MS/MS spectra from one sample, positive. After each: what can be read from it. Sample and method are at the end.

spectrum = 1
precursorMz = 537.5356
	[123.115, 0.05] "C9H15+"
	[281.293, 0.16] "C18H37N2+"
	[282.280, 1.00] "C18H36NO+"
	[283.277, 0.25]
	[299.305, 0.19] "C18H39N2O+"
	[368.136, 0.05]
	[488.908, 0.04]
	[537.535, 0.66] "C34H69N2O2+ precursor"
Tentatively N-[2-(hexadecanoylamino)ethyl]hexadecanamide, CCCCCCCCCCCCCCCC(=O)NCCNC(=O)CCCCCCCCCCCCCCC or a related isomer (C34H68N2O2, [M+H]+). Class: Fatty Acyls. This scan alone may not settle the call. Retention time: 14.3 min.
Structure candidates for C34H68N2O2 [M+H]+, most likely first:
- 59% N-[2-(hexadecanoylamino)ethyl]hexadecanamide, CCCCCCCCCCCCCCCC(=O)NCCNC(=O)CCCCCCCCCCCCCCC
- 41% not listed

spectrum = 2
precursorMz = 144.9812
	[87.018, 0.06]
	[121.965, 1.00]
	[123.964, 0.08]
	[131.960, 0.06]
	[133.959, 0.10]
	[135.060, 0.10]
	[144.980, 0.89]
Likely inorganic or metal-containing ion. Retention time: 10.4 min.

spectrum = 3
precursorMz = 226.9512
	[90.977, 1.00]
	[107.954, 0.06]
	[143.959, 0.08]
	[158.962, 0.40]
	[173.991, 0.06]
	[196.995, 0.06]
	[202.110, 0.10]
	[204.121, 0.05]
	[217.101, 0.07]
Likely salt cluster ion: C3HO4F3Na3+. Retention time: 14.4 min.

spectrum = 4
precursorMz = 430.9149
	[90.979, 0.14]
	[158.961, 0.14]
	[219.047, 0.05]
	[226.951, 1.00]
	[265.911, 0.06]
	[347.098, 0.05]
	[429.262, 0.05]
Likely inorganic or metal-containing ion. Retention time: 14.6 min.

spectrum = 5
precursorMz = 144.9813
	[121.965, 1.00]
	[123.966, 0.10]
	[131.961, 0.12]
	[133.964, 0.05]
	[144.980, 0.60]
Likely inorganic or metal-containing ion. Retention time: 11.6 min.

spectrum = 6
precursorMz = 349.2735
	[99.078, 0.01]
	[123.082, 0.02]
	[167.134, 0.01]
	[179.142, 0.26] "C12H19O+ (loss of C10H18O2)"
	[181.016, 0.01]
	[189.967, 0.02]
	[193.158, 0.01] "C13H21O+ (loss of C9H16O2)"
	[266.064, 0.01]
	[315.930, 0.01]
	[324.908, 0.01]
	[329.942, 0.01]
	[331.263, 0.02] "C22H35O2+ (loss of H2O)"
	[344.942, 0.01]
	[349.274, 1.00] "C22H37O3+ precursor"
Tentative composition C22H37O3+. Retention time: 8.3 min.
Structure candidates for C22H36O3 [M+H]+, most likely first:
- 7% CCCC=Cc1oc(CCCCCCCCCCC(=O)O)c(C)c1C
- 6% 12,15-Epoxy-13,14-dimethyleicosa-10,12,14-trienoic acid, CCCCCc1oc(C=CCCCCCCCCC(=O)O)c(C)c1C
- 4% C=CC(=O)CCC1(C)C(C)CCC(C)(C)C1(C)CCOC(=O)C(=C)C
- 83% not listed

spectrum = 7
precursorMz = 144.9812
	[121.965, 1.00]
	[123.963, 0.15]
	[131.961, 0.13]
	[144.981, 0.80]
Likely inorganic or metal-containing ion. Retention time: 14.2 min.

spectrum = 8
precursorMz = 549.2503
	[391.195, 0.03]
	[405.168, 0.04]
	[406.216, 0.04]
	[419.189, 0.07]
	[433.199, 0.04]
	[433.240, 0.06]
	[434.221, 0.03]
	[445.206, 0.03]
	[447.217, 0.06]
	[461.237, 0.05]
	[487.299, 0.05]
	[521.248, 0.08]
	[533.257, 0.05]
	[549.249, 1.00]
No confident formula. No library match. Retention time: 9.2 min.

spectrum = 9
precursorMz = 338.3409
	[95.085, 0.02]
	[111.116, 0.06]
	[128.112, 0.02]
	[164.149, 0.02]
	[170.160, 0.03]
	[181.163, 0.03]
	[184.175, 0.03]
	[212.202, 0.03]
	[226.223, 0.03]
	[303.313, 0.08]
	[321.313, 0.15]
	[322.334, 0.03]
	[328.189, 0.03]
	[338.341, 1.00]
Tentative composition C22H44NO+. Retention time: 11.4 min.

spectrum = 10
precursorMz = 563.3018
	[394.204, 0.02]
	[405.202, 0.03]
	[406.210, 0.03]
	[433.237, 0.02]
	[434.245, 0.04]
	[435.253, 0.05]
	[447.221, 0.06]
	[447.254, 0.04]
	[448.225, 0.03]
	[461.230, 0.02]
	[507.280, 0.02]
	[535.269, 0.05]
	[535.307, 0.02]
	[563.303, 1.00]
Precursor loses CO to 535.307, C2H4 to 535.269. No confident formula. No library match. Retention time: 11.8 min.

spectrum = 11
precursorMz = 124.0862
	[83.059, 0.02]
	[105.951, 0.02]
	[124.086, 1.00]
Tentative composition C6H10N3+. This scan alone may not settle the call. Retention time: 14.3 min.

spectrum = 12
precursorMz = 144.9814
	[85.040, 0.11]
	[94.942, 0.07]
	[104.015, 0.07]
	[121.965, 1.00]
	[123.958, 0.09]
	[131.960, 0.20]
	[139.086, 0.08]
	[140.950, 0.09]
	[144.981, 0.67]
Likely inorganic or metal-containing ion. Retention time: 9.9 min.

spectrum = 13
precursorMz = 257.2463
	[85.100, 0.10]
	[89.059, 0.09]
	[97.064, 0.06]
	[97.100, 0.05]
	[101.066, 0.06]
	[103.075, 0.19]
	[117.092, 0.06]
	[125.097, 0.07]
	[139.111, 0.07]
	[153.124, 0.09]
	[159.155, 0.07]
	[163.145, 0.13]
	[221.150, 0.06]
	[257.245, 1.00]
C16H33O2+; most likely C16H32O2 as [M+H]+. No structure assigned. Retention time: 10.1 min.

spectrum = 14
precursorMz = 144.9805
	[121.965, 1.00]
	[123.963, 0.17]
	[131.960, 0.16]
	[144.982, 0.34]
Likely inorganic or metal-containing ion. Retention time: 13.1 min.

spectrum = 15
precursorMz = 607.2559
	[417.171, 0.04]
	[432.188, 0.03] "C25H26N3O4+ (loss of C10H9NO2)"
	[446.215, 0.04]
	[447.226, 0.04]
	[448.224, 0.03]
	[475.217, 0.03] "C28H31N2O5+ (loss of C7H4N2O)"
	[488.231, 0.02] "C32H30N3O2+ (loss of C3H5NO4)"
	[519.204, 0.04] "C31H27N4O4+ (loss of C4H8O2)"
	[519.244, 0.04]
	[520.238, 0.03]
	[547.234, 0.06] "C33H31N4O4+ (loss of C2H4O2)"
	[579.264, 0.10] "C34H35N4O5+ (loss of CO)"
	[580.261, 0.04]
	[607.257, 1.00] "C35H35N4O6+ precursor"
Tentative composition C35H35N4O6+. This scan alone may not settle the call. Retention time: 9.0 min.

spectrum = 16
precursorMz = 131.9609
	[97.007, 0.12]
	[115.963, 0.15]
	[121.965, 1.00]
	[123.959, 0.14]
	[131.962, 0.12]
Likely inorganic or metal-containing ion. This scan alone may not settle the call. Retention time: 14.6 min.

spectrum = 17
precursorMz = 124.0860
	[83.061, 0.02] "C4H7N2+ (loss of C2H3N)"
	[98.059, 0.02]
	[124.086, 1.00] "C6H10N3+ precursor"
Ion formula C6H10N3+; adduct and structure open. This scan alone may not settle the call. Retention time: 13.2 min.

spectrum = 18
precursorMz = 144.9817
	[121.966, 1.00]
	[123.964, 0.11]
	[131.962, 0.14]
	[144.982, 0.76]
Likely inorganic or metal-containing ion. Retention time: 14.6 min.

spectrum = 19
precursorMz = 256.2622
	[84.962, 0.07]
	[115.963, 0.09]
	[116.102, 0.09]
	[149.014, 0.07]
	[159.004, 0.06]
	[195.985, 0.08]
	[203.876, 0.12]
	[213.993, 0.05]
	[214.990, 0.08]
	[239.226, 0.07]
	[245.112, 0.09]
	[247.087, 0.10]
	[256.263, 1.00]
Tentative composition C16H34NO+. This scan alone may not settle the call. Retention time: 9.1 min.

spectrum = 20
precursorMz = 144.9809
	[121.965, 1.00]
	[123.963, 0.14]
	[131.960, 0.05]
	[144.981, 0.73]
Likely inorganic or metal-containing ion. Retention time: 12.1 min.

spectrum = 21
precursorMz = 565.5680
	[281.299, 0.05]
	[282.280, 0.36] "C18H36NO+"
	[283.277, 0.06]
	[299.303, 0.13] "C18H39N2O+"
	[309.326, 0.09] "C20H41N2+"
	[310.310, 0.43] "C20H40NO+"
	[311.308, 0.05]
	[327.336, 0.08] "C20H43N2O+"
	[328.340, 0.03]
	[565.567, 1.00] "C36H73N2O2+ precursor"
[M+H]+ of C36H72N2O2; probably N-[2-(hexadecanoylamino)ethyl]octadecanamide, CCCCCCCCCCCCCCCCCC(=O)NCCNC(=O)CCCCCCCCCCCCCCC or a near isomer. Retention time: 13.2 min.
Structure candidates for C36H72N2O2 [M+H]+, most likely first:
- 72% N-[2-(hexadecanoylamino)ethyl]octadecanamide, CCCCCCCCCCCCCCCCCC(=O)NCCNC(=O)CCCCCCCCCCCCCCC
- 28% not listed

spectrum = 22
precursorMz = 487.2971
	[263.048, 0.22]
	[264.054, 0.07]
	[319.106, 0.18] "C17H20O4P+ (loss of C12H24)"
	[320.112, 0.04]
	[375.095, 0.05]
	[375.173, 0.51] "C21H28O4P+ (loss of C8H16)"
	[376.171, 0.07]
	[377.175, 0.05]
	[385.126, 0.04]
	[431.235, 0.78] "C25H36O4P+ (loss of C4H8)"
	[432.238, 0.17]
	[433.226, 0.05]
	[449.282, 0.04] "C26H42O4P+ (loss of C3H2)"
	[487.299, 1.00]
Tentatively CC(C)(C)c1cc2c(c(C(C)(C)C)c1)OP(=O)(O)Oc1c(cc(C(C)(C)C)cc1C(C)(C)C)C2 (C29H43O4P, [M+H]+). Class: Organic phosphoric acids and derivatives. Retention time: 9.0 min.
Structure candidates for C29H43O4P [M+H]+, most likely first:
- 54% CC(C)(C)c1cc2c(c(C(C)(C)C)c1)OP(=O)(O)Oc1c(cc(C(C)(C)C)cc1C(C)(C)C)C2
- 3% COP1(=O)Oc2c(cc(C(C)(C)C)cc2C(C)(C)C)-c2cc(C(C)(C)C)cc(C(C)(C)C)c2O1
- 3% CC(C)(C)c1cc(C(C)(C)C)c2cc1Cc1cc(c(C(C)(C)C)cc1C(C)(C)C)OP(=O)(O)O2
- 40% not listed

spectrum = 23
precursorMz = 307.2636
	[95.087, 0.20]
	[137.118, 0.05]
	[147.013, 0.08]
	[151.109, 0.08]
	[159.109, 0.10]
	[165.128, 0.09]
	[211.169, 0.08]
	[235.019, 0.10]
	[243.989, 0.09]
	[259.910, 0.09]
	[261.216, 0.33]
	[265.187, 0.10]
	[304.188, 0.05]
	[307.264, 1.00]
Tentative composition C20H35O2+. Retention time: 9.2 min.

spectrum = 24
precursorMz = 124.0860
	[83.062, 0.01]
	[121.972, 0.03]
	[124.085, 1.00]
Ion formula C6H10N3+; adduct and structure open. This scan alone may not settle the call. Retention time: 12.7 min.

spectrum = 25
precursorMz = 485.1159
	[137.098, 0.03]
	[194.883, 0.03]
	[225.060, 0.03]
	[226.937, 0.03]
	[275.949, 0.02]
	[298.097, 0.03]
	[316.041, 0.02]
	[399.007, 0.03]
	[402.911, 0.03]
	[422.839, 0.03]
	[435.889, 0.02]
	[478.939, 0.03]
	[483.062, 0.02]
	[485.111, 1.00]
Tentative composition C23H21F3N2NaO3S+. Another ion of the same compound would help confirm this. Retention time: 9.2 min.

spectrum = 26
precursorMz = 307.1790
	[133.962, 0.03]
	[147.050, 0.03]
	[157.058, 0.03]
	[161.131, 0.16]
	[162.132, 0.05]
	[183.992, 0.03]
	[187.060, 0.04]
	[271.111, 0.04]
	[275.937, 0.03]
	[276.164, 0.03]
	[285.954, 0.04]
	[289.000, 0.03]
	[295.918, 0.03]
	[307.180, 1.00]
Tentative composition C20H23N2O+. Retention time: 8.2 min.

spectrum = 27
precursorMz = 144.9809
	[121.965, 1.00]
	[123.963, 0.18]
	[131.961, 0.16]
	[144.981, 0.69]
Likely inorganic or metal-containing ion. Retention time: 12.5 min.

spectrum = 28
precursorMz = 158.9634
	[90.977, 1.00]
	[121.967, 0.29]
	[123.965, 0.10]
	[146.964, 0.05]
Likely inorganic or metal-containing ion. This scan alone may not settle the call. Retention time: 14.5 min.

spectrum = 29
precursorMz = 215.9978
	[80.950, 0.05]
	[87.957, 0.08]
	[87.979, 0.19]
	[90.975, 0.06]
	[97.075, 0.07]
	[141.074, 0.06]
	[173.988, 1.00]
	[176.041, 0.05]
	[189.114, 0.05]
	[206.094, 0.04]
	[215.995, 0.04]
Likely inorganic or metal-containing ion. This scan alone may not settle the call. Retention time: 14.1 min.

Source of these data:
Source: Citrus sinensis
Acquired on: maXis 4G
Material: leaf
Extract: ethanol (100%)
Study: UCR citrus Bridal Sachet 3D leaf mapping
